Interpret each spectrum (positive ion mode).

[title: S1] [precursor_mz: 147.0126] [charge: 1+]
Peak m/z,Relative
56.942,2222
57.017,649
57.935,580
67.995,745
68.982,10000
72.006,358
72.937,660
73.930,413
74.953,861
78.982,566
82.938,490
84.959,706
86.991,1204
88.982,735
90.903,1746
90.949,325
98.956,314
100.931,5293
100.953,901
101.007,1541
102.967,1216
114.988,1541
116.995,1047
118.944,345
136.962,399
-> Likely inorganic or metal-containing ion. Retention time: 1193 s.

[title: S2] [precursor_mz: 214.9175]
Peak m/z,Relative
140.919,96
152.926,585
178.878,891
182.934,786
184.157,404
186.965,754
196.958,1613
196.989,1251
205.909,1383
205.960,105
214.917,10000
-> Likely inorganic or metal-containing ion. This scan alone may not settle the call. Retention time: 1194 s.

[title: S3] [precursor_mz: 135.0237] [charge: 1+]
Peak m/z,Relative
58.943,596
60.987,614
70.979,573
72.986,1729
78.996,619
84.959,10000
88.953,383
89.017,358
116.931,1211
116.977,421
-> Likely inorganic or metal-containing ion. Retention time: 1195 s.

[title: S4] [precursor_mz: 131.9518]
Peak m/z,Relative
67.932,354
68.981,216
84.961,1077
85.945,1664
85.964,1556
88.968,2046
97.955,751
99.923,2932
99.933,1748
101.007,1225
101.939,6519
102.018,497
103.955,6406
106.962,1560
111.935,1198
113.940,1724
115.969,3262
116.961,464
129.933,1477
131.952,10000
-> Likely inorganic or metal-containing ion. Retention time: 1198 s.

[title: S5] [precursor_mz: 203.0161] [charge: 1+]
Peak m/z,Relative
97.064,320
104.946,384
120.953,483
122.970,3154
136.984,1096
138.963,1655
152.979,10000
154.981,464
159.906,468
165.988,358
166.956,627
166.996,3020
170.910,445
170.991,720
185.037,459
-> Likely inorganic or metal-containing ion. Retention time: 1198 s.

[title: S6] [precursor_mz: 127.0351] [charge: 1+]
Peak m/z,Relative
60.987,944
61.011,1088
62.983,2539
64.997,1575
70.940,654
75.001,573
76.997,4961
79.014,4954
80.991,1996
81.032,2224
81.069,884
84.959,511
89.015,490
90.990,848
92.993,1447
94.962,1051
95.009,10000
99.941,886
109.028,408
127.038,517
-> Reads as magnesium adduct ion (MgC3H7N2O2+). Retention time: 1199 s.

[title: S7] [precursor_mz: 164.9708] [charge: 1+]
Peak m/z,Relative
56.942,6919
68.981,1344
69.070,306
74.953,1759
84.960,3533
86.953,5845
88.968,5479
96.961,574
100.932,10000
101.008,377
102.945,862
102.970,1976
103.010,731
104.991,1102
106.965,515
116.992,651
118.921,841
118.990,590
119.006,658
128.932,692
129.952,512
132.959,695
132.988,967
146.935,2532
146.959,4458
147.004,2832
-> Likely inorganic or metal-containing ion. Retention time: 1200 s.

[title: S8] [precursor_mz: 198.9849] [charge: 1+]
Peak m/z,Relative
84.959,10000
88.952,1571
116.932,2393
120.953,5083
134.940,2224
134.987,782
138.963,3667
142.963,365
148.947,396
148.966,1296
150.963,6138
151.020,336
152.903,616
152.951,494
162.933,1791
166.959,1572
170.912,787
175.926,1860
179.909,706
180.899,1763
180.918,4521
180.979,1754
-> Likely inorganic or metal-containing ion. Retention time: 1200 s.

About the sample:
Instrument: 6545 Q-TOF LC/MS
Sample metadata: run type: blank
Study: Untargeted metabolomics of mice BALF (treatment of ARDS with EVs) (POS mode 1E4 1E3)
